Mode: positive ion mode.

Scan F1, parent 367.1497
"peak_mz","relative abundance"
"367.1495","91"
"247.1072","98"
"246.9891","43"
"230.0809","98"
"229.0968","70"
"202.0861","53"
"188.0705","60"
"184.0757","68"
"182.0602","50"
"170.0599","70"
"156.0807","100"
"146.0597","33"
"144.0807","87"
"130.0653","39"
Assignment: Possibly a dimer of the ion at 184.0757. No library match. No confident formula. Small ions: 156.0807 C11H10N+, 144.0807 C10H10N+, 130.0653 C9H8N+. Commonly read as 130.0653 (indole methylene), though other structures fit. tR 0.7 min.

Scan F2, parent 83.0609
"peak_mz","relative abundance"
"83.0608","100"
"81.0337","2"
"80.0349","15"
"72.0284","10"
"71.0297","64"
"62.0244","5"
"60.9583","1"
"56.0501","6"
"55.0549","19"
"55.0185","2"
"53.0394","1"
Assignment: Likely formula C4H6N2 ([M+H]+, ion C4H7N2+). tR 0.8 min.

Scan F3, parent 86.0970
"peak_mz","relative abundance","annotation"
"86.0969","100","precursor"
"69.0705","43","C5H9+ loss of NH3"
"69.0341","18",""
"68.0501","4",""
"67.0547","1",""
"58.0659","11","C3H8N+ loss of C2H4"
"57.0580","8",""
"56.0502","3","C3H6N+ loss of C2H6"
Assignment: Likely formula C5H11N ([M+H]+, ion C5H12N+). tR 0.7 min.
Chance of each structure for C5H11N [M+H]+: pentan-2-imine, CCCC(C)=N, p=0.15 | Piperidine, C1CCNCC1, p=0.10 | something else, p=0.75

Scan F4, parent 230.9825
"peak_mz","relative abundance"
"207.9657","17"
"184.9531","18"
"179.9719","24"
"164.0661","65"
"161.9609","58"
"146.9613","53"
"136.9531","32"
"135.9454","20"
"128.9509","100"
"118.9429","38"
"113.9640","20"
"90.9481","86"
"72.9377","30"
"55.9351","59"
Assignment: Reads as inorganic or metal-containing ion. tR 0.7 min.

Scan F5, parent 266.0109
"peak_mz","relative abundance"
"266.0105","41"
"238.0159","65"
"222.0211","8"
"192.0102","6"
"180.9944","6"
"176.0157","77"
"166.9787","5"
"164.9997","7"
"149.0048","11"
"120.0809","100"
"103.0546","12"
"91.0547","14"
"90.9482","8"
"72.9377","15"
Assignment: Reads as iron adduct ion (FeC10H12NO4+). tR 0.7 min.

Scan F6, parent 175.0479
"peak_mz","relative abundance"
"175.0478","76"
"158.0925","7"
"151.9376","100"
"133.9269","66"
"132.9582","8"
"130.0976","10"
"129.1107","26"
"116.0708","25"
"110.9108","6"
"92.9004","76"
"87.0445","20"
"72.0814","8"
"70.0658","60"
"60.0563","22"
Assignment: Composition C7H8N2NaO2+; not identified further. This ion alone may not settle the call. Some main peaks are unassigned, so the spectrum may be mixed. tR 0.6 min.

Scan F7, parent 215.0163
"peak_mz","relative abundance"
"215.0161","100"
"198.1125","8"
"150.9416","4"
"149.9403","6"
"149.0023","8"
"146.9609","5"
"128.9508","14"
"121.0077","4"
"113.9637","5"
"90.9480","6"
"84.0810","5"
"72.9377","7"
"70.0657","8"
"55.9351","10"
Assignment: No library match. No confident formula. tR 0.6 min.

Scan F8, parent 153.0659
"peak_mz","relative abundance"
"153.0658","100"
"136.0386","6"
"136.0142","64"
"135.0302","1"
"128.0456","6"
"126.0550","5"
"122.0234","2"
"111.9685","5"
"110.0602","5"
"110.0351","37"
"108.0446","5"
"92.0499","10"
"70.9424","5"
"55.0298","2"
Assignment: Composition C7H9N2O2+; not identified further. tR 0.6 min.

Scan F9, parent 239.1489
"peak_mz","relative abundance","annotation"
"239.1482","11","precursor"
"233.9218","14",""
"215.9362","9",""
"215.9118","23",""
"203.9112","13",""
"197.9848","7",""
"187.9164","13",""
"185.9013","16",""
"171.9217","9",""
"136.0757","15",""
"133.0860","44","C6H13O3+"
"117.9596","10",""
"89.0602","100","C4H9O2+"
"55.9351","22",""
Assignment: [M+H]+ of C10H22O6; a weak lead is pentaethylene glycol, OCCOCCOCCOCCOCCO or something close to it. This scan alone may not settle the call. tR 0.6 min.
Chance of each structure for C10H22O6 [M+H]+: pentaethylene glycol, OCCOCCOCCOCCOCCO, p=0.42 | 4-[2-[2-(2-hydroxyethoxy)ethoxy]ethoxy]butane-1,3-diol, OCCOCCOCCOCC(O)CCO, p=0.03 | something else, p=0.55

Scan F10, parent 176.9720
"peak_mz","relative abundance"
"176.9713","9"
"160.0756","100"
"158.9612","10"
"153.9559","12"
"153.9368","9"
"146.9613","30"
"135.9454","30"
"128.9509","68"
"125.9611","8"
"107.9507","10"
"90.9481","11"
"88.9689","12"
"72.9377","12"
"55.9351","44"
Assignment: Reads as iron adduct ion (FeC3H7NO4+). tR 0.7 min.

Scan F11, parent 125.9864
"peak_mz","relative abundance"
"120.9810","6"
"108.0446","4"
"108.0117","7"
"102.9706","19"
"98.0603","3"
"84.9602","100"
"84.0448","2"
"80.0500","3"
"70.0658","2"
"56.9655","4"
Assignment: Reads as calcium adduct ion (CaC3H4NO2+). tR 0.6 min.

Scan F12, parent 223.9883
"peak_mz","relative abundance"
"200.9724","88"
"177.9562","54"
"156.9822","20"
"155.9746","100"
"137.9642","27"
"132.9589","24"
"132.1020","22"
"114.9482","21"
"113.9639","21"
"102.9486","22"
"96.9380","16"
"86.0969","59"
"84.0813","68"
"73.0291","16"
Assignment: Reads as inorganic or metal-containing ion. tR 0.8 min.

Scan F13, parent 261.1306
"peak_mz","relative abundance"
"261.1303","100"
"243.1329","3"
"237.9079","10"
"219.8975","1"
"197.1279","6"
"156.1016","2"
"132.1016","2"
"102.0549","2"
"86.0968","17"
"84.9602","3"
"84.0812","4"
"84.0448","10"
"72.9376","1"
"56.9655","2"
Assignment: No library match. No confident formula. Small ions: 102.0549 C4H8NO2+. tR 0.8 min.

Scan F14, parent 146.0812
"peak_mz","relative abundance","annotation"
"146.0810","5","precursor"
"128.0709","4",""
"123.0228","4",""
"122.0194","7",""
"118.9678","6",""
"118.0652","8",""
"100.0758","4","C5H10NO+ loss of CH2O2"
"100.0479","4",""
"87.0446","11","C4H7O2+ loss of C2H5NO"
"86.0606","4",""
"81.0341","4",""
"76.0398","100","C2H6NO2+ loss of C4H6O"
"71.0497","48","C4H7O+ loss of C2H5NO2"
"60.0815","5","C3H10N+ loss of C3H2O3"
Assignment: Tentatively N-Isobutyrylglycine, CC(C)C(=O)NCC(=O)O (C6H11NO3, [M+H]+). Likely class: Carboxylic acids and derivatives. tR 0.8 min.
Chance of each structure for C6H11NO3 [M+H]+: N-Isobutyrylglycine, CC(C)C(=O)NCC(=O)O, p=0.65 | N-butyrylglycine, CCCC(=O)NCC(=O)O, p=0.11 | something else, p=0.24

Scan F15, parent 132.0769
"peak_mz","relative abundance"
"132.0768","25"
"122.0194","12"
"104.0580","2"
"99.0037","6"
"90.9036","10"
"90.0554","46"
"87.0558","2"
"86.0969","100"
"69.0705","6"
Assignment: Composition C4H10N3O2+; not identified further. Some main peaks are unassigned, so the spectrum may be mixed. tR 0.7 min.

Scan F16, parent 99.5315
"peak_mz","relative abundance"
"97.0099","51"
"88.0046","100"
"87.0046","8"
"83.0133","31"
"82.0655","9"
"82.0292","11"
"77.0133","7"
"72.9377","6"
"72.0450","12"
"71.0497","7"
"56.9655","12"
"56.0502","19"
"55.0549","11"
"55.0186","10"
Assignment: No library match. No confident formula. tR 0.7 min.

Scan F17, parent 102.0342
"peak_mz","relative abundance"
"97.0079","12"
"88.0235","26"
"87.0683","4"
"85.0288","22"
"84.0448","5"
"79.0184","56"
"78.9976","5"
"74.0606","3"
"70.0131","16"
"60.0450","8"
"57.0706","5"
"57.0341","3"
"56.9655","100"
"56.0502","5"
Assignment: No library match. No confident formula. tR 0.7 min.

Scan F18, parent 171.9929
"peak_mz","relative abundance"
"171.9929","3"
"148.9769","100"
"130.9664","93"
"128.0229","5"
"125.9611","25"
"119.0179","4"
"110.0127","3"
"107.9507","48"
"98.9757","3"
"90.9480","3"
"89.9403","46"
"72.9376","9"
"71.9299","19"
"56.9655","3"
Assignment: Reads as inorganic or metal-containing ion. tR 0.8 min.

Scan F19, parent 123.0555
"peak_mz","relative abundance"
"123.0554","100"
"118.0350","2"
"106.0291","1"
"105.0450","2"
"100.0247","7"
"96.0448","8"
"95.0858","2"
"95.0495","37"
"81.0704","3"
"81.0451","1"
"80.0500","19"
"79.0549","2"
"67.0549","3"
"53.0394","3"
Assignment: Composition C6H7N2O+; not identified further. tR 0.6 min.

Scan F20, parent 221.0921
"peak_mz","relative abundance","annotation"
"221.0925","20","precursor"
"203.0815","40","C11H11N2O2+ loss of H2O"
"197.9518","12",""
"175.0865","100","C10H11N2O+ loss of CH2O2"
"174.9831","5",""
"166.9431","8",""
"158.0600","79","C10H8NO+ loss of CH5NO2"
"157.0760","52","C10H9N2+ loss of CH2O2 + H2O"
"132.0444","39","C8H6NO+ loss of C3H7NO2"
"130.0652","70","C9H8N+ loss of C2H5NO3"
"107.0494","7","C7H7O+"
"87.0330","9",""
"86.0322","7",""
"85.0289","9","C4H5O2+"
Assignment: Tentatively Oxindolylalanine, NC(CC1C(=O)Nc2ccccc21)C(=O)O (C11H12N2O3, [M+H]+). tR 0.6 min.
Chance of each structure for C11H12N2O3 [M+H]+: Oxindolylalanine, NC(CC1C(=O)Nc2ccccc21)C(=O)O, p=0.61 | O=C(O)C1CC2c3ccccc3NOC2N1, p=0.04 | 2-(3-amino-2-oxo-3,4-dihydro-1H-quinolin-4-yl)acetic acid, NC1C(=O)Nc2ccccc2C1CC(=O)O, p=0.04 | O=C(O)C1CC2(O)c3ccccc3NC2N1, p=0.03 | something else, p=0.28

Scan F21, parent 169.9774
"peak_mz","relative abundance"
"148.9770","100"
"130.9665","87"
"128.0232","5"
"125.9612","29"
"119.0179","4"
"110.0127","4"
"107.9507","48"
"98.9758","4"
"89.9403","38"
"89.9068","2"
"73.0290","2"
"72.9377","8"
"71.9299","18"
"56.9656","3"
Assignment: Reads as inorganic or metal-containing ion. tR 0.6 min.

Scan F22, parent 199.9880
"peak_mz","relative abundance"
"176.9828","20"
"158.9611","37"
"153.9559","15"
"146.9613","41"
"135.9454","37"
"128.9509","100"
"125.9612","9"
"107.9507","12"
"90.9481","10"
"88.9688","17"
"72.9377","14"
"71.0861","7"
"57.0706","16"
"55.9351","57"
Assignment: Reads as inorganic or metal-containing ion. tR 0.6 min.

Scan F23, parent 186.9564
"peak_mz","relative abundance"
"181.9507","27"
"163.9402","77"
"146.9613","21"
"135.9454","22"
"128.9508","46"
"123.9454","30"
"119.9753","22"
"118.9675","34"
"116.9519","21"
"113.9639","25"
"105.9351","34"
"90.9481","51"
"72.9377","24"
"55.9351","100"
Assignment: Reads as inorganic or metal-containing ion. tR 0.7 min.

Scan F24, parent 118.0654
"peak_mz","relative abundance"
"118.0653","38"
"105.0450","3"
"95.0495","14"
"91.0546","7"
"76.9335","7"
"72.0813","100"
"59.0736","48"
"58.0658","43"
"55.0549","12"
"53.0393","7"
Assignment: Composition C8H8N+; not identified further. tR 0.7 min.

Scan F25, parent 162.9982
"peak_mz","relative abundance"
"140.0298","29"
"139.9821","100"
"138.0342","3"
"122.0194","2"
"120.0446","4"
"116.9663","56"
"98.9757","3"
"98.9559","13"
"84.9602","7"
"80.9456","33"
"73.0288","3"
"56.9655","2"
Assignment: Reads as inorganic or metal-containing ion. This scan alone may not settle the call. tR 0.8 min.

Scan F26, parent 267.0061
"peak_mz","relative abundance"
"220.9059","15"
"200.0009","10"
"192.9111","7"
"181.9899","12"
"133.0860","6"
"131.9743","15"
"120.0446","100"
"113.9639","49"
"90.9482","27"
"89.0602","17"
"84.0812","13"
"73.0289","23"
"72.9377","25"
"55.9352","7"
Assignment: Reads as iron adduct ion (FeC6H14N3O3Cl+). tR 0.8 min.

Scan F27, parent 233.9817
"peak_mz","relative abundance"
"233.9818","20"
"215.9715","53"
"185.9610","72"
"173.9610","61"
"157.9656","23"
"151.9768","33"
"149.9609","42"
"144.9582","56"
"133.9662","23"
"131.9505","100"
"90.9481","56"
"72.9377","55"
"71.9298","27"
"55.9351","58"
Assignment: Reads as inorganic or metal-containing ion. tR 0.6 min.

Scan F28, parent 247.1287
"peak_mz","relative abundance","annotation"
"247.1284","28","precursor"
"230.1019","13","C10H16NO5+ loss of NH3"
"184.0967","21","C9H14NO3+ loss of CH5NO2"
"156.1018","6","C8H14NO2+ loss of C2H5NO3"
"130.0499","14","C5H8NO3+"
"118.0863","61","C5H12NO2+"
"102.0553","2",""
"84.0448","66","C4H6NO+"
"72.0813","100","C4H10N+ valine immonium"
"56.0502","3",""
"55.0549","6","C4H7+"
Assignment: Likely gamma-glutamylvaline, CC(C)C(NC(=O)CCC(N)C(=O)O)C(=O)O (C10H18N2O5, [M+H]+). Likely class: Carboxylic acids and derivatives. tR 0.6 min.
Chance of each structure for C10H18N2O5 [M+H]+: gamma-glutamylvaline, CC(C)C(NC(=O)CCC(N)C(=O)O)C(=O)O, p=0.71 | 2-amino-5-[[(1S)-1-carboxybutyl]amino]-5-oxopentanoic acid, CCCC(NC(=O)CCC(N)C(=O)O)C(=O)O, p=0.04 | something else, p=0.25

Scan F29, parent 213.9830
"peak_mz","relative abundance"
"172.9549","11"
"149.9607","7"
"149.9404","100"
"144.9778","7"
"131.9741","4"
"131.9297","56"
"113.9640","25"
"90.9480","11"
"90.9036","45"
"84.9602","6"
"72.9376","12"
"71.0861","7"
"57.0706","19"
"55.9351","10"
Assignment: Reads as inorganic or metal-containing ion. tR 0.7 min.

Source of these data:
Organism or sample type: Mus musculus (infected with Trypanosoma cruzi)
Acquired on: Q Exactive
Treatment: vehicle
Material: blood plasma
Health: acute Chagas disease
Latitude and longitude as deposited: 35.19 N, 97.44 W
Extract: methanol (100%)
Method: polar C18, positive mode, Q Exactive
Dataset: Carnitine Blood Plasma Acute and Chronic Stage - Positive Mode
